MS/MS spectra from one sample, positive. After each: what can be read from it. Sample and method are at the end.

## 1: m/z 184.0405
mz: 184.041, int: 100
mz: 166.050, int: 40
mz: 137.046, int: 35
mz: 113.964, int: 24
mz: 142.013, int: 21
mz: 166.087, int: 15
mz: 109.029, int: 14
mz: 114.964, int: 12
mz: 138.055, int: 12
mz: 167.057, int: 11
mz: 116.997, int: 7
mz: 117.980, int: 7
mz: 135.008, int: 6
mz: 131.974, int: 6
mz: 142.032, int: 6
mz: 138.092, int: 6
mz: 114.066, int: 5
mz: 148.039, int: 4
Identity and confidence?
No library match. Formula: undetermined. Small ions: 137.046 C5H5N4O+. Energy setting: 20.

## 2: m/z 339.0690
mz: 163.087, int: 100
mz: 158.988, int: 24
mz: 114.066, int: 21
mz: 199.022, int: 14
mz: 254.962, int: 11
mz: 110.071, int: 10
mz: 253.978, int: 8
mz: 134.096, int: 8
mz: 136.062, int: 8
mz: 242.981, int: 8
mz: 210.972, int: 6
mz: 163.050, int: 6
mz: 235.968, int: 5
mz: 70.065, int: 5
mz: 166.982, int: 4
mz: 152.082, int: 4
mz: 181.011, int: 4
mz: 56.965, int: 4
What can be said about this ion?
Composition C13H16NaO9+; not identified further. Another ion of the same compound would help confirm this. Some main peaks are unassigned, so the spectrum may be mixed. Energy setting: 40.

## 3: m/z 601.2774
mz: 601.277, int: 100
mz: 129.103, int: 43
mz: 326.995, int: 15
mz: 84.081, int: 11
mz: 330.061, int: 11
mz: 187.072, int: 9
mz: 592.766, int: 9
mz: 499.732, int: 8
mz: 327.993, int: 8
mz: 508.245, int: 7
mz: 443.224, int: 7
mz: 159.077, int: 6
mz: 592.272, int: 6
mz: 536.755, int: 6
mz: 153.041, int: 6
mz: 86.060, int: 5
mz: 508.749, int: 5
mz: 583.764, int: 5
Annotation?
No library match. Formula: undetermined. Small ions: 159.077 C6H11N2O3+, 129.103 C6H13N2O+, 86.060 C4H8NO+, 84.081 C5H10N+. Energy setting: 25.

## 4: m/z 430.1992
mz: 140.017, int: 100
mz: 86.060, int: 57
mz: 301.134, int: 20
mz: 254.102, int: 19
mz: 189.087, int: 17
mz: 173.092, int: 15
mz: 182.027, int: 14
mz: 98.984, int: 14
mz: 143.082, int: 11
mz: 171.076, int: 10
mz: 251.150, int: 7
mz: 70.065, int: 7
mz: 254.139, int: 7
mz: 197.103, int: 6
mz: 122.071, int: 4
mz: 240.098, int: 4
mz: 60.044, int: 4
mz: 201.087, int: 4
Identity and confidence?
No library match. Formula: undetermined. Small ions: 173.092 C7H13N2O3+, 143.082 C6H11N2O2+, 86.060 C4H8NO+, 70.065 C4H8N+. Energy setting: 40.

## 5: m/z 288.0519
mz: 148.004, int: 100 <C2H7NNaO3S+>
mz: 140.017, int: 22 <C6H6NOS+>
mz: 141.020, int: 22
mz: 88.040, int: 12 <C3H6NO2+>
mz: 166.087, int: 7
mz: 234.028, int: 6
mz: 158.092, int: 5
mz: 206.081, int: 5
mz: 137.046, int: 5
mz: 70.065, int: 5 <C4H8N+>
mz: 208.884, int: 5
mz: 56.965, int: 5
mz: 167.057, int: 5
mz: 85.029, int: 5 <C4H5O2+>
mz: 144.066, int: 5 <C6H10NO3+>
mz: 88.076, int: 5 <C4H10NO+>
mz: 184.013, int: 5
mz: 270.028, int: 4
Best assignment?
C9H15NNaO6S+; most likely C9H15NO6S as [M+Na]+. No structure assigned. Energy setting: 40.

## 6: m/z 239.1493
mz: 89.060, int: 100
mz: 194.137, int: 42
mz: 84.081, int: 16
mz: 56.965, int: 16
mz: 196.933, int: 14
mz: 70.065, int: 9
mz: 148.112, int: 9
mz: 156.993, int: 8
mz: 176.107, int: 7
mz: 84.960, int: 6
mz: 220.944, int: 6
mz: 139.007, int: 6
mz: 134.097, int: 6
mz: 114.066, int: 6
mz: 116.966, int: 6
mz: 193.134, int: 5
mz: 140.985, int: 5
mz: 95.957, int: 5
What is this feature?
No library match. Formula: undetermined. Small ions: 134.097 C9H12N+, 114.066 C4H8N3O+, 89.060 C4H9O2+, 84.081 C5H10N+, 70.065 C4H8N+. Energy setting: 40.

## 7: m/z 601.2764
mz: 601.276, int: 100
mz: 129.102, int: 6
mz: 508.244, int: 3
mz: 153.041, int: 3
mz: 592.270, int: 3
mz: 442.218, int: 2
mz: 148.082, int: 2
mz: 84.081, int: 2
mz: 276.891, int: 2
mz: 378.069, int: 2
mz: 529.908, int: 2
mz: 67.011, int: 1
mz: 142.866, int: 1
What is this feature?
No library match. Formula: undetermined. Small ions: 129.102 C6H13N2O+, 84.081 C5H10N+. Energy setting: 20.

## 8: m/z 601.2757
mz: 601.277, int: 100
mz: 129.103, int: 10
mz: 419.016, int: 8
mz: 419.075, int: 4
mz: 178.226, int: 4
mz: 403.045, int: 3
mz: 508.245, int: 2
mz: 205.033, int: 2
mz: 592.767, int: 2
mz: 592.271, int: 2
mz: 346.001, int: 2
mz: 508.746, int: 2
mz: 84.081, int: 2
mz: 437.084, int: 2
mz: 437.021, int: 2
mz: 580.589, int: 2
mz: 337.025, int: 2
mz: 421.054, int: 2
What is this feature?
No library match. Formula: undetermined. Small ions: 129.103 C6H13N2O+, 84.081 C5H10N+. Energy setting: 20.

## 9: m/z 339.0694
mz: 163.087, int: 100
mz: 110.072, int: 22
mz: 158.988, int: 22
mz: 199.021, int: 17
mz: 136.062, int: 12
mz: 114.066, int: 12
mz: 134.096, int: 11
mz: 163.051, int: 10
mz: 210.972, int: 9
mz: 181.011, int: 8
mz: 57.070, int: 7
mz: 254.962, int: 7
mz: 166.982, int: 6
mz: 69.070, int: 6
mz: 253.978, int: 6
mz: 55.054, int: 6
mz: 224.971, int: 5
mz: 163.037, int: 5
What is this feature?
Composition C13H16NaO9+; not identified further. Another ion of the same compound would help confirm this. Some main peaks are unassigned, so the spectrum may be mixed. Energy setting: 40.

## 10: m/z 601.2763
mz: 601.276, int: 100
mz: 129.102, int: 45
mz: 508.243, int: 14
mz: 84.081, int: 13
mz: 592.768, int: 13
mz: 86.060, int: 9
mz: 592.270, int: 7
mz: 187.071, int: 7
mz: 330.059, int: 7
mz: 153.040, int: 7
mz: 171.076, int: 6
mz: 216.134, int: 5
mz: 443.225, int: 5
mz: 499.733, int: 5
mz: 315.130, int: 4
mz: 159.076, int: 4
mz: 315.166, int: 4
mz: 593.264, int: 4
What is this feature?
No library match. Formula: undetermined. Small ions: 159.076 C6H11N2O3+, 129.102 C6H13N2O+, 86.060 C4H8NO+, 84.081 C5H10N+. Energy setting: 25.

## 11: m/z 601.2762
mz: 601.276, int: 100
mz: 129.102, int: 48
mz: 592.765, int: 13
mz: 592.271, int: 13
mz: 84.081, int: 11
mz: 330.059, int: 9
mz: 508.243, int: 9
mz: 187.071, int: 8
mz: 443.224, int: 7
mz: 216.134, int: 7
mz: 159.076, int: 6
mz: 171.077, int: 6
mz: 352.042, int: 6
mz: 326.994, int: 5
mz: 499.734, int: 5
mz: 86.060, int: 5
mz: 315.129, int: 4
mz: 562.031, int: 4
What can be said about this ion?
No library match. Formula: undetermined. Small ions: 171.077 C7H11N2O3+, 159.076 C6H11N2O3+, 129.102 C6H13N2O+, 86.060 C4H8NO+, 84.081 C5H10N+. Energy setting: 25.

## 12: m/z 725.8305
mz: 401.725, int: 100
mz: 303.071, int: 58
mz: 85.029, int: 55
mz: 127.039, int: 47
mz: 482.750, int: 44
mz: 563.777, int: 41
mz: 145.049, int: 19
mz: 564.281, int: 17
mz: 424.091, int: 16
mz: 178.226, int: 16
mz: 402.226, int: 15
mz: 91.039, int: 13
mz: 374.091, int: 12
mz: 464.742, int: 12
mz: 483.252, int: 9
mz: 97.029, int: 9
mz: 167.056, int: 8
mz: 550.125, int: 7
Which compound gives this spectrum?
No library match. Formula: undetermined. Precursor loses C6H10O5 to 563.777, C12H20O10 to 401.725. Small ions: 127.039 C6H7O3+, 97.029 C5H5O2+, 91.039 C3H7O3+, 85.029 C4H5O2+. Energy setting: 20.

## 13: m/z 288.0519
mz: 148.004, int: 100 <C2H7NNaO3S+>
mz: 158.093, int: 12
mz: 185.038, int: 9
mz: 70.065, int: 8 <C4H8N+>
mz: 166.087, int: 7
mz: 178.226, int: 7
mz: 88.039, int: 7 <C3H6NO2+>
mz: 184.004, int: 6 <C5H7NNaO3S+>
mz: 100.076, int: 6 <C5H10NO+>
mz: 140.016, int: 5 <C6H6NOS+>
mz: 138.092, int: 5 <C8H12NO+>
mz: 114.066, int: 5
mz: 141.020, int: 5
mz: 270.029, int: 5
mz: 149.046, int: 5
mz: 84.081, int: 4
mz: 85.029, int: 4
mz: 112.087, int: 4
What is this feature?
C9H15NNaO6S+; most likely C9H15NO6S as [M+Na]+. No structure assigned. Energy setting: 40.

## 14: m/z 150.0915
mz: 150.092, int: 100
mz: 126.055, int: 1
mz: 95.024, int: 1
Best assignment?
Tentative composition C9H12NO+. Possibly formed in the source. Energy setting: 20.

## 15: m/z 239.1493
mz: 89.060, int: 100 <C4H9O2+>
mz: 134.060, int: 32
mz: 176.071, int: 17
mz: 156.993, int: 10
mz: 136.076, int: 10
mz: 70.065, int: 9
mz: 56.965, int: 9
mz: 84.081, int: 9
mz: 144.981, int: 8
mz: 136.062, int: 6
mz: 108.045, int: 6
mz: 150.055, int: 5
mz: 95.957, int: 5
mz: 84.960, int: 5
mz: 193.117, int: 5
mz: 196.933, int: 5
mz: 81.070, int: 5 <C6H9+>
mz: 55.054, int: 5 <C4H7+>
Which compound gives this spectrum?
Tentatively pentaethylene glycol, OCCOCCOCCOCCOCCO or a related isomer (C10H22O6, [M+H]+). Energy setting: 40.
Candidates for C10H22O6 [M+H]+, with the chance of each: pentaethylene glycol, OCCOCCOCCOCCOCCO (43%) | other (57%)

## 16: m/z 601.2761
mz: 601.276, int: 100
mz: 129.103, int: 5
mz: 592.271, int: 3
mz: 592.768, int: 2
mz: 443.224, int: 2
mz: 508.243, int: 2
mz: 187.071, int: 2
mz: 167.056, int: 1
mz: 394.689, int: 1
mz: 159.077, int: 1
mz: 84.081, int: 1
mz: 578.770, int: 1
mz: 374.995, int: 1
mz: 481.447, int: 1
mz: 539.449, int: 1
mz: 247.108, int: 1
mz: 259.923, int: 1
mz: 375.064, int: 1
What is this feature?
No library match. Formula: undetermined. Small ions: 159.077 C6H11N2O3+, 129.103 C6H13N2O+, 84.081 C5H10N+. Energy setting: 20.

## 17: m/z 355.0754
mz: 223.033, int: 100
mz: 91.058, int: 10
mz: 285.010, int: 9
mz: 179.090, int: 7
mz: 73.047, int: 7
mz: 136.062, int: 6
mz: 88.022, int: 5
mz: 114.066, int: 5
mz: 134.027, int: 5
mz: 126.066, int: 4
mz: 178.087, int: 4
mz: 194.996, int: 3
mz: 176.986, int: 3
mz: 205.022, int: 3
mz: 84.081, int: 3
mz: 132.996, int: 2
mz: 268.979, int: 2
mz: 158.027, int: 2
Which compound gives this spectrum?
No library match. Formula: undetermined. Precursor loses C5H8O4 to 223.033. Small ions: 136.062 C5H6N5+. Energy setting: 40.

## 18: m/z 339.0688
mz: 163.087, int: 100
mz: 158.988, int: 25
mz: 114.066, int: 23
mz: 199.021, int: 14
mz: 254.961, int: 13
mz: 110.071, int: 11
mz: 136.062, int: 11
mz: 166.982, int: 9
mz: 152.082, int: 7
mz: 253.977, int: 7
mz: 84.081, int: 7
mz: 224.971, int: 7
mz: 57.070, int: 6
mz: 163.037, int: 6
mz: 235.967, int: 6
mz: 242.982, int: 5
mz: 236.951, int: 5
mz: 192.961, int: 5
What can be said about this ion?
Composition C13H16NaO9+; not identified further. Another ion of the same compound would help confirm this. Some main peaks are unassigned, so the spectrum may be mixed. Energy setting: 40.

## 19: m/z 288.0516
mz: 148.004, int: 100
mz: 140.016, int: 29 <C6H6NOS+>
mz: 141.020, int: 25
mz: 137.046, int: 14
mz: 88.039, int: 11 <C3H6NO2+>
mz: 149.046, int: 11 <C5H9O5+>
mz: 158.092, int: 10
mz: 166.086, int: 10
mz: 162.053, int: 7 <C7H9NNaO2+>
mz: 184.004, int: 7 <C5H7NNaO3S+>
mz: 272.916, int: 7
mz: 208.028, int: 6 <C6H10NO5S+>
mz: 208.883, int: 6
mz: 70.065, int: 5 <C4H8N+>
mz: 84.081, int: 5 <C5H10N+>
mz: 144.065, int: 5 <C6H10NO3+>
mz: 241.024, int: 5
mz: 130.977, int: 5 <C2H4NaO3S+>
Best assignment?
C9H15NNaO6S+; most likely C9H15NO6S as [M+Na]+. No structure assigned. Energy setting: 40.

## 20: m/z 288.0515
mz: 148.004, int: 100
mz: 158.093, int: 17
mz: 166.086, int: 10
mz: 88.039, int: 8 <C3H6NO2+>
mz: 185.038, int: 7
mz: 70.065, int: 6 <C4H8N+>
mz: 141.020, int: 5
mz: 100.076, int: 5 <C5H10NO+>
mz: 140.016, int: 5 <C6H6NOS+>
mz: 184.004, int: 5 <C5H7NNaO3S+>
mz: 208.028, int: 5 <C6H10NO5S+>
mz: 112.087, int: 4
mz: 114.066, int: 4
mz: 162.053, int: 4 <C7H9NNaO2+>
mz: 272.917, int: 4
mz: 130.978, int: 4
mz: 138.091, int: 4
mz: 128.070, int: 4
Best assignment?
C9H15NNaO6S+; most likely C9H15NO6S as [M+Na]+. No structure assigned. Energy setting: 40.

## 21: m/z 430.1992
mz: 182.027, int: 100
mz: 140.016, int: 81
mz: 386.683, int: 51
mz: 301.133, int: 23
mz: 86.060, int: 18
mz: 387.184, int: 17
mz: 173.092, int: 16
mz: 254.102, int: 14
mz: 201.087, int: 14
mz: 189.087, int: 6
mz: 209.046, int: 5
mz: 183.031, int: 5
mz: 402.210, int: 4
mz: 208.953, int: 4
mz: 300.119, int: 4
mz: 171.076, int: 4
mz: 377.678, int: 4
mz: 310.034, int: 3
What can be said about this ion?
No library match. Formula: undetermined. Small ions: 173.092 C7H13N2O3+, 86.060 C4H8NO+. Energy setting: 25.

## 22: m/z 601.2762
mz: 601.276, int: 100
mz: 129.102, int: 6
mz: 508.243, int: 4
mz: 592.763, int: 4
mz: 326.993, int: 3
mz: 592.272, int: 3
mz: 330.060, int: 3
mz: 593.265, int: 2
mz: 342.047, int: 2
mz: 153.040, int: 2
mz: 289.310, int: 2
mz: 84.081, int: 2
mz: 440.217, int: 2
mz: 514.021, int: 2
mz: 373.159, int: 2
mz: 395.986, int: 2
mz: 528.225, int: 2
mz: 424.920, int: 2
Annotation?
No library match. Formula: undetermined. Small ions: 129.102 C6H13N2O+, 84.081 C5H10N+. Energy setting: 20.

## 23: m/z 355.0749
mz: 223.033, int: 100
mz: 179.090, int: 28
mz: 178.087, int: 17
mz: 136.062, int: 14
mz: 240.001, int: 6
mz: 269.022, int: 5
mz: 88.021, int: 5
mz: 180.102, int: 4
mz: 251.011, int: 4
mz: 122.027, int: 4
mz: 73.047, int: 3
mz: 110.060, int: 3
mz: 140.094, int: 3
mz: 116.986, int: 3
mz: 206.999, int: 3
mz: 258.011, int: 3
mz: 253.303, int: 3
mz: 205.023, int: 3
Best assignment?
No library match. Formula: undetermined. Precursor loses C5H8O4 to 223.033. Small ions: 136.062 C5H6N5+. Energy setting: 40.

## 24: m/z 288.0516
mz: 148.004, int: 100
mz: 137.046, int: 30
mz: 141.020, int: 24
mz: 140.017, int: 22 <C6H6NOS+>
mz: 259.995, int: 14
mz: 149.046, int: 13
mz: 272.917, int: 13
mz: 211.014, int: 13
mz: 158.092, int: 13
mz: 70.065, int: 10 <C4H8N+>
mz: 114.066, int: 10
mz: 200.994, int: 8
mz: 184.004, int: 7 <C5H7NNaO3S+>
mz: 88.076, int: 7 <C4H10NO+>
mz: 84.081, int: 6 <C5H10N+>
mz: 167.056, int: 6
mz: 128.986, int: 6 <CH5O5S+>
mz: 221.015, int: 6
What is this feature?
C9H15NNaO6S+; most likely C9H15NO6S as [M+Na]+. No structure assigned. Energy setting: 40.

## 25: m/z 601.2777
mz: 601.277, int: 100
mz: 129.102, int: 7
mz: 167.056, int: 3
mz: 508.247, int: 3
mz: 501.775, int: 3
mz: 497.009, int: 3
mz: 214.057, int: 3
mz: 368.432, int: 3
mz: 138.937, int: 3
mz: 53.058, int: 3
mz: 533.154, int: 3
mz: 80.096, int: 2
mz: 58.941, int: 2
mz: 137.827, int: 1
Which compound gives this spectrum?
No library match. Formula: undetermined. Small ions: 167.056 C6H7N4O2+, 129.102 C6H13N2O+. Energy setting: 20.

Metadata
Study organism: Homo sapiens
Dataset: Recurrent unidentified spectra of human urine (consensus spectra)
